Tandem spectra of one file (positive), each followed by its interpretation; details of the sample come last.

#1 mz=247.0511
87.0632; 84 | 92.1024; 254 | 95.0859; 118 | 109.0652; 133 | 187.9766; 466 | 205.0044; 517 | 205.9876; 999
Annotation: Likely inorganic or metal-containing ion. The spectrum may be mixed. Observed at 4.4 min. Collision energy 30.

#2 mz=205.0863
57.0708; 325 C4H9+ | 87.0435; 28 | 92.1049; 28 | 149.0235; 999 C8H5O3+ (loss of C4H8) | 159.1184; 32 | 174.0533; 26
Annotation: [M+H-H2O]+ of C12H14O4; best candidate, uncertain: Monobutyl phthalate, CCCCOC(=O)c1ccccc1C(=O)O. The spectrum may be mixed. Observed at 4.4 min. Collision energy 30.
Chance of each structure for C12H14O4 [M+H-H2O]+: Monobutyl phthalate, CCCCOC(=O)c1ccccc1C(=O)O (0.52); something else (0.48)

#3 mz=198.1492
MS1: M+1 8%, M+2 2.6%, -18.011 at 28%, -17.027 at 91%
92.1034; 60 | 98.0970; 117 C6H12N+ | 101.0603; 66 C5H9O2+ (loss of C6H11N) | 121.1018; 87 C9H13+ (loss of C2H7NO2) | 122.0970; 52 C8H12N+ (loss of C3H8O2) | 123.0808; 999 C8H11O+ (loss of C3H9NO) | 138.0914; 48 C8H12NO+ (loss of C3H8O) | 141.0912; 88 C8H13O2+ (loss of C3H7N) | 181.1225; 238 C11H17O2+ (loss of NH3) | 198.1491; 459 C11H20NO2+ precursor
Annotation: Ion C11H20NO2+, likely [M+H]+ of C11H19NO2; structure open. Observed at 4.3 min. Collision energy 30.

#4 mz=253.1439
58.0259; 390 | 67.9001; 409 | 83.0861; 651 C6H11+ | 107.0861; 588 C8H11+ | 113.0605; 450 C6H9O2+ | 121.1021; 411 C9H13+ | 123.0807; 999 C8H11O+ | 125.0971; 386 C8H13O+ | 204.9881; 427 | 221.2829; 418
Annotation: Best ion formula, uncertain: C14H21O4+. A better scan would help confirm this. The spectrum may be mixed. Observed at 4.3 min. Collision energy 30.

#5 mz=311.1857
69.0707; 999 C5H9+ | 83.0862; 440 C6H11+ | 92.1042; 637 | 95.0861; 819 C7H11+ | 109.1016; 697 C8H13+ | 113.0604; 399 C6H9O2+ | 123.0808; 502 C8H11O+ | 161.0779; 381 | 165.1637; 418
Annotation: Best ion formula, uncertain: C17H27O5+. A better scan would help confirm this. The spectrum may be mixed. Observed at 4.4 min. Collision energy 30.

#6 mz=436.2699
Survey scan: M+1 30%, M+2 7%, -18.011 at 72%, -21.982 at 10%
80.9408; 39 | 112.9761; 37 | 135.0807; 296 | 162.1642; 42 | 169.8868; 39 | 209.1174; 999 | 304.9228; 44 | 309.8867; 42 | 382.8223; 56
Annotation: Best ion formula, uncertain: C24H38NO6+. Observed at 4.3 min. Collision energy 30.

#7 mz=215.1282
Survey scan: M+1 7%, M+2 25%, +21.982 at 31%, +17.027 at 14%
75.0212; 163 | 75.9957; 154 | 76.0139; 202 | 92.1053; 265 | 95.0865; 342 C7H11+ | 97.0654; 680 C6H9O+ | 107.9990; 188 | 123.0809; 999 C8H11O+ (loss of C3H8O3)
Annotation: Best ion formula, uncertain: C11H19O4+. Observed at 4.4 min. Collision energy 30.

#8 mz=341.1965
53.9289; 415 | 69.0710; 619 C5H9+ | 71.0863; 584 C5H11+ | 83.0866; 547 C6H11+ | 95.0863; 786 C7H11+ | 97.0660; 768 C6H9O+ | 109.1014; 999 C8H13+ | 123.0801; 669 | 301.0171; 557
Annotation: Best ion formula, uncertain: C18H29O6+. This spectrum alone may not be enough to confirm it. The spectrum may be mixed. Observed at 4.4 min. Collision energy 30.

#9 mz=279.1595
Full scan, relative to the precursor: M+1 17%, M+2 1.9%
57.0709; 182 C4H9+ | 109.1016; 32 | 123.0802; 30 | 126.8932; 27 | 149.0237; 999 C8H5O3+
Annotation: [M+H]+ of C16H22O4; a weak lead is Dibutyl phthalate, CCCCOC(=O)c1ccccc1C(=O)OCCCC or something close to it. Likely class: Benzene and substituted derivatives. Observed at 4.2 min. Collision energy 30.
Chance of each structure for C16H22O4 [M+H]+: Dibutyl phthalate, CCCCOC(=O)c1ccccc1C(=O)OCCCC (0.48); Diisobutyl phthalate, CC(C)COC(=O)c1ccccc1C(=O)OCC(C)C (0.04); MEHP, CCCCC(CC)COC(=O)c1ccccc1C(=O)O (0.03); something else (0.45)

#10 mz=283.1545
69.0708; 277 C5H9+ | 92.1035; 999 | 95.0860; 305 C7H11+ | 109.0653; 245 C7H9O+ | 113.0600; 264 C6H9O2+ | 121.1022; 235 C9H13+ | 123.0809; 473 C8H11O+ | 166.8950; 233 | 167.1414; 243 | 208.1382; 223
Annotation: Best ion formula, uncertain: C15H23O5+. A better scan would help confirm this. The spectrum may be mixed. Observed at 4.3 min. Collision energy 30.

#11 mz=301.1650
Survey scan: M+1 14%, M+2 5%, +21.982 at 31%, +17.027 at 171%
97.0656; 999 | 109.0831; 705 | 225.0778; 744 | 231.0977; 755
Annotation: Best ion formula, uncertain: C15H25O6+. Another ion of the same compound would help confirm this. Some main peaks are unassigned, so the spectrum may be mixed. Observed at 4.3 min. Collision energy 30.

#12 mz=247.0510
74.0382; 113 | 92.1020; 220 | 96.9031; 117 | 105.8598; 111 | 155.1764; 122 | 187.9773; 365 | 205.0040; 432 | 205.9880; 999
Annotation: Likely inorganic or metal-containing ion. The spectrum may be mixed. Observed at 4.2 min. Collision energy 30.

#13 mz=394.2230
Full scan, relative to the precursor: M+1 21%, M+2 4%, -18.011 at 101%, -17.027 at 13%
88.1125; 24 | 92.1012; 35 | 92.1060; 22 | 135.0807; 427 C9H11O+ | 209.1175; 999 C12H17O3+ | 387.2376; 22
Annotation: [M+NH4]+ of C21H28O6; best candidate, uncertain: Bisphenol A bis(2,3-dihydroxypropyl) ether, CC(C)(c1ccc(OCC(O)CO)cc1)c1ccc(OCC(O)CO)cc1. Likely class: Benzene and substituted derivatives. Observed at 4.4 min. Collision energy 30.
Chance of each structure for C21H28O6 [M+NH4]+: Bisphenol A bis(2,3-dihydroxypropyl) ether, CC(C)(c1ccc(OCC(O)CO)cc1)c1ccc(OCC(O)CO)cc1 (0.54); something else (0.46)

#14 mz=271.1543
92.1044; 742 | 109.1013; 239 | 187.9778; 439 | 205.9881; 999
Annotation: Best ion formula, uncertain: C14H23O5+. Another ion of the same compound would help confirm this. Some main peaks are unassigned, so the spectrum may be mixed. The spectrum may be mixed. Observed at 4.3 min. Collision energy 30.

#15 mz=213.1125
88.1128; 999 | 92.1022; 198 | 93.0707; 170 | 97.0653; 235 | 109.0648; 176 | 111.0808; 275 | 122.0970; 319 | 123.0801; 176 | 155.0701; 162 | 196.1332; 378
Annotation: Best ion formula, uncertain: C11H17O4+. This spectrum alone may not be enough to confirm it. The spectrum may be mixed. Observed at 4.3 min. Collision energy 30.

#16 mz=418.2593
88.1126; 386 | 92.1052; 330 | 123.0809; 146 C8H11O+ | 135.0805; 533 C9H11O+ | 173.0980; 136 C12H13O+ | 187.0906; 123 | 191.1068; 999 C12H15O2+ | 209.1177; 515 C12H17O3+ | 285.2654; 127
Annotation: Best ion formula, uncertain: C24H36NO5+. Likely class: Benzene and substituted derivatives. A better scan would help confirm this. The spectrum may be mixed. Observed at 4.4 min. Collision energy 30.

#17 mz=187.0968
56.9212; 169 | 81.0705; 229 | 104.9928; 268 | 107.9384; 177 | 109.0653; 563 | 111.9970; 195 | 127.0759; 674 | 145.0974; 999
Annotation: Composition C9H15O4+; not identified further. Another ion of the same compound would help confirm this. The spectrum may be mixed. Observed at 4.3 min. Collision energy 30.

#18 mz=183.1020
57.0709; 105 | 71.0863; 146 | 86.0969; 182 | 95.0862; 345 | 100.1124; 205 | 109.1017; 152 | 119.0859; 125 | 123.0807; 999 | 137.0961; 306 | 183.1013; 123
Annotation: Mass differences fit CH2O2 to 137.0961, C2H4O2 to 123.0807. By mass alone: 119.0859 C9H11+, 109.1017 C8H13+, 95.0862 C7H11+, 71.0863 C5H11+, 57.0709 C4H9+. The spectrum may be mixed. Observed at 4.3 min. Collision energy 30.

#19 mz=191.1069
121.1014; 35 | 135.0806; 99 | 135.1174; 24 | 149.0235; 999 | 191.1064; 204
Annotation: Composition C12H15O2+; not identified further. Another ion of the same compound would help confirm this. Some main peaks are unassigned, so the spectrum may be mixed. The spectrum may be mixed. Observed at 4.3 min. Collision energy 30.

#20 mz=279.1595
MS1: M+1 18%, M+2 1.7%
57.0708; 174 C4H9+ | 71.0231; 20 | 71.0863; 25 | 98.9760; 33 | 125.1342; 24 | 149.0236; 999 C8H5O3+ | 215.1456; 26
Annotation: [M+H]+ of C16H22O4; best candidate, uncertain: MEHP, CCCCC(CC)COC(=O)c1ccccc1C(=O)O. Likely class: Benzene and substituted derivatives. Observed at 4.4 min. Collision energy 30.
Chance of each structure for C16H22O4 [M+H]+: MEHP, CCCCC(CC)COC(=O)c1ccccc1C(=O)O (0.54); Dibutyl phthalate, CCCCOC(=O)c1ccccc1C(=O)OCCCC (0.08); Octyl hydrogen phthalate, CCCCCCCCOC(=O)c1ccccc1C(=O)O (0.06); Diisobutyl phthalate, CC(C)COC(=O)c1ccccc1C(=O)OCC(C)C (0.04); something else (0.28)

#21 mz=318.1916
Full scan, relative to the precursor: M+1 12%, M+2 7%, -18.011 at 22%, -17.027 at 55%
70.0843; 357 | 92.1027; 721 | 97.0654; 493 C6H9O+ | 99.0448; 999 C5H7O2+ | 220.9807; 350
Annotation: Best ion formula, uncertain: C15H28NO6+. A better scan would help confirm this. Observed at 4.4 min. Collision energy 30.

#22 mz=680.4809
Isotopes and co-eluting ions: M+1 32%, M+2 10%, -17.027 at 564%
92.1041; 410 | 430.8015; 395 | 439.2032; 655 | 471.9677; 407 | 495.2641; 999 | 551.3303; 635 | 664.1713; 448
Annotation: Composition C42H67NO4P+; not identified further. Another ion of the same compound would help confirm this. Observed at 4.3 min. Collision energy 30.

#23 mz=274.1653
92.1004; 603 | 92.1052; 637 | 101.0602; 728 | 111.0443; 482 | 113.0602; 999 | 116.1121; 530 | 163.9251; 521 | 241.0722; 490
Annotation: Best ion formula, uncertain: C13H24NO5+. The spectrum may be mixed. Observed at 4.3 min. Collision energy 30.

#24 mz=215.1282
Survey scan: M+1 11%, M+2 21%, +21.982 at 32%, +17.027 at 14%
60.0679; 190 | 92.1016; 300 | 95.0861; 348 C7H11+ | 97.0655; 540 C6H9O+ | 99.0444; 349 C5H7O2+ | 103.0124; 259 | 109.1020; 321 C8H13+ | 111.0902; 205 | 123.0808; 999 C8H11O+ (loss of C3H8O3) | 155.0700; 239
Annotation: Ion C11H19O4+, likely [M+H]+ of C11H18O4; structure open. Observed at 4.2 min. Collision energy 30.

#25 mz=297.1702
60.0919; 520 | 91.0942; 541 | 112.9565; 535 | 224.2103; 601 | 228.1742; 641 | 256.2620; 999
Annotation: Best ion formula, uncertain: C16H25O5+. Another ion of the same compound would help confirm this. Some main peaks are unassigned, so the spectrum may be mixed. The spectrum may be mixed. Observed at 4.3 min. Collision energy 30.

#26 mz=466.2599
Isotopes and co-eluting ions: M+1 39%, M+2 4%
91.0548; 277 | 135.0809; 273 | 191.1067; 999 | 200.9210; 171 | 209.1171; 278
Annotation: By mass alone: 135.0809 C9H11O+, 91.0548 C7H7+. Possible markers: 91.0548 (benzyl or tropylium). Observed at 4.4 min. Collision energy 30.

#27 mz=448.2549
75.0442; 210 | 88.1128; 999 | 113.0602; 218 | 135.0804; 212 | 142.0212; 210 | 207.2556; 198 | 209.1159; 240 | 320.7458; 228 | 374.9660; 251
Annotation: By mass alone: 113.0602 C6H9O2+, 88.1128 C5H14N+, 75.0442 C3H7O2+. The spectrum may be mixed. Observed at 4.3 min. Collision energy 30.

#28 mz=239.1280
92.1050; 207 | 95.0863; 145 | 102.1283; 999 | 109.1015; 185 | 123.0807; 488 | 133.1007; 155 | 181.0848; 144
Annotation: Composition C13H19O4+; not identified further. May be an in-source fragment. The spectrum may be mixed. Observed at 4.4 min. Collision energy 30.

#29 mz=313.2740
81.0705; 525 C6H9+ | 85.1022; 391 C6H13+ | 91.0549; 999 C7H7+ | 92.1024; 743 | 95.0862; 616 C7H11+ | 109.1017; 717 C8H13+ | 185.0960; 721 | 235.0396; 438 | 300.2995; 564 | 313.2737; 526 C19H37O3+ precursor
Annotation: Ion C19H37O3+, likely [M+H]+ of C19H36O3; structure open. The spectrum may be mixed. Observed at 4.4 min. Collision energy 30.

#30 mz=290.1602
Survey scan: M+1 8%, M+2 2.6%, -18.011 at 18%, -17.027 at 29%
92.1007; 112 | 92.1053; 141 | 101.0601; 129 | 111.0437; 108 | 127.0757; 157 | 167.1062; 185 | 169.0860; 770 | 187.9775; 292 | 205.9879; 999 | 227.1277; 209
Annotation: Best ion formula, uncertain: C13H24NO6+. This spectrum alone may not be enough to confirm it. Observed at 4.3 min. Collision energy 30.

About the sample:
Organism or sample type: Homo sapiens
Acquired on: Thermo Q Exactive Orbitrap
Sample: method: positive ion mode, C18 reversed phase; strain: A375; extract: methanol; material: melanoma cells; chromatography: Reversed phase; Phenomenex Kinetex C18 (30 x 2.1mm,1.7 um)
Project: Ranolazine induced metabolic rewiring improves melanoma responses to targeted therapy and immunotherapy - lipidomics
